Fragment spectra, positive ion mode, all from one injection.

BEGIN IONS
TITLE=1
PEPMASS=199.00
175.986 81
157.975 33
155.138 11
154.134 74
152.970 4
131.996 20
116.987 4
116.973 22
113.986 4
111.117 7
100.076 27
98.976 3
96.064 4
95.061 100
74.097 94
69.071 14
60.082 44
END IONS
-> No confident match or formula. RT 9.0 min.

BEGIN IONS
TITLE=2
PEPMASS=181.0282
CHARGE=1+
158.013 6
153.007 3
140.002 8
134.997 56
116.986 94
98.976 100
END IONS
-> Reads as inorganic or metal-containing ion. (p = 0.80). RT 9.0 min.

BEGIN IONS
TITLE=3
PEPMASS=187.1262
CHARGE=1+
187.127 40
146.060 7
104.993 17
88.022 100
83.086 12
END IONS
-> By mass alone: 83.086 C6H11+. RT 8.8 min.

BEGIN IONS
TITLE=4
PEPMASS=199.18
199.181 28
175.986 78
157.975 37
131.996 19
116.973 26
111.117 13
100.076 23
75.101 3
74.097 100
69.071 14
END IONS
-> By mass alone: 111.117 C8H15+, 100.076 C5H10NO+, 74.097 C4H12N+, 69.071 C5H9+. RT 8.6 min.

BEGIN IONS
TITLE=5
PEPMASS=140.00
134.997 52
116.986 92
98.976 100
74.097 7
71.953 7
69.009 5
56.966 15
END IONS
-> Reads as inorganic or metal-containing ion. (p = 0.80). RT 8.7 min.

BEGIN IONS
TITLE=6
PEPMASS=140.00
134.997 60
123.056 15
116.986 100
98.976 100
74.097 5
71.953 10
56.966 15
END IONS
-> Reads as inorganic or metal-containing ion. (p = 0.80). RT 8.8 min.

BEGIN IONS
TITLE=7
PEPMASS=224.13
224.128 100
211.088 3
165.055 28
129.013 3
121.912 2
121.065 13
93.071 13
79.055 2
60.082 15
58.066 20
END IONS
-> By mass alone: 93.071 C7H9+, 79.055 C6H7+, 60.082 C3H10N+, 58.066 C3H8N+. RT 8.7 min.

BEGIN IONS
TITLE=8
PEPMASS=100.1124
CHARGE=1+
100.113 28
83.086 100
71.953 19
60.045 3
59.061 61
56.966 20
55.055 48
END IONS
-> By mass alone: 83.086 C6H11+, 55.055 C4H7+. RT 8.6 min.

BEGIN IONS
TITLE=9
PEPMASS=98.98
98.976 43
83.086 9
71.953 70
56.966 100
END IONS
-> Reads as inorganic or metal-containing ion. (p = 0.80). RT 8.8 min.

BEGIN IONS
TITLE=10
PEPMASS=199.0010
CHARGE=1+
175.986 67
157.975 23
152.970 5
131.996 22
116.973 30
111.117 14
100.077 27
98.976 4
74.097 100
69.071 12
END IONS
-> Reads as metal adduct ion. (p = 0.70). RT 8.6 min.

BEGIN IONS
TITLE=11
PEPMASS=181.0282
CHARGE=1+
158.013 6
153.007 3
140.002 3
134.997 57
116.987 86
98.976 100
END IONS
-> Reads as calcium adduct ion (CaC6H9N2O2+). (p = 0.89). RT 8.6 min.

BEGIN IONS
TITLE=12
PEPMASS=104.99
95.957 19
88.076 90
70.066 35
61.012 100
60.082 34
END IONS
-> Unknown. RT 8.8 min.

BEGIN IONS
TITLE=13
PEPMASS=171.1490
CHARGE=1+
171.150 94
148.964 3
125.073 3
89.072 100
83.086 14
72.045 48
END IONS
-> By mass alone: 89.072 C3H9N2O+, 83.086 C6H11+, 72.045 C3H6NO+. RT 8.7 min.

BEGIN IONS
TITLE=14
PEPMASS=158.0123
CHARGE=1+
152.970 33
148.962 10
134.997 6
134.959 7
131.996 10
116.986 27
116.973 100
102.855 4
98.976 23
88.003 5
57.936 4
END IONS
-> Reads as inorganic or metal-containing ion. (p = 0.80). RT 8.8 min.

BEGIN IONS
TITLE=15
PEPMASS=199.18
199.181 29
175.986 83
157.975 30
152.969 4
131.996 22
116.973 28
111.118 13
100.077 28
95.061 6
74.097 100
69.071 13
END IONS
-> By mass alone: 111.118 C8H15+, 100.077 C5H10NO+, 74.097 C4H12N+, 69.071 C5H9+. RT 8.8 min.

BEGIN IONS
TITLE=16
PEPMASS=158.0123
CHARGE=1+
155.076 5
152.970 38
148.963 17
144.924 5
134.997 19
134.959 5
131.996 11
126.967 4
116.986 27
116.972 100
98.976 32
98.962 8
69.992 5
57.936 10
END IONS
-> Reads as inorganic or metal-containing ion. (p = 0.80). RT 9.0 min.

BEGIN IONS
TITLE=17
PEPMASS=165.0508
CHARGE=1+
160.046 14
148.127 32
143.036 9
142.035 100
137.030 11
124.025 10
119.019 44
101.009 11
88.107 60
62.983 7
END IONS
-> Reads as magnesium adduct ion (MgC6H9N2O2+). This scan alone may not settle the call. (p = 0.92). RT 8.7 min.

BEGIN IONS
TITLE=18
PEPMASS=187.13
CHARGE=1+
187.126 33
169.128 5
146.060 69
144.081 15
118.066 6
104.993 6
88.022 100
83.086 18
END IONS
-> Not annotated. RT 8.6 min.

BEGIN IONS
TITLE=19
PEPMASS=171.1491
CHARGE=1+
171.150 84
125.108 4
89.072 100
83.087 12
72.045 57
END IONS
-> By mass alone: 89.072 C3H9N2O+, 83.087 C6H11+, 72.045 C3H6NO+. RT 8.9 min.

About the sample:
Organism: Flavobacterium_sp
Acquired on: Q Exactive
Preparation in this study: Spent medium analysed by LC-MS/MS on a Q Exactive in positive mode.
Strain: URHB0058
Material: spent medium
Treatment: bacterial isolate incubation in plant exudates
Method: Q Exactive, positive mode, LC-MS/MS
Dataset: Avena isolates exudates uptake
